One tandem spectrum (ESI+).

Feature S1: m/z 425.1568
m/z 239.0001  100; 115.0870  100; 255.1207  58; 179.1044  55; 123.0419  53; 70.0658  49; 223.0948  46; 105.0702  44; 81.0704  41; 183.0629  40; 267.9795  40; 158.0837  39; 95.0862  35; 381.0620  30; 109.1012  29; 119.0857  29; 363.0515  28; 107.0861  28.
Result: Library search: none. Formula: undetermined. Low-mass fragments fit 119.0857 C9H11+, 115.0870 C5H11N2O+, 109.1012 C8H13+, 107.0861 C8H11+, 105.0702 C8H9+, 95.0862 C7H11+, 81.0704 C6H9+. Elutes at 10.4 min.

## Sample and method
The study covers: Fungi, Bacteria, Eukaryota
Study design: Ocean sediments from the Arctic and the Gulf of Maine were profiled by untargeted metabolomics. The runs are single environmental samples with no treatment groups.
Preparation in this study: Sediment extracts analysed by UHPLC coupled to Q Exactive Orbitrap mass spectrometer.
Sample: material: ocean sediment; method: UHPLC Q Exactive Orbitrap
Study: Ocean Sediments
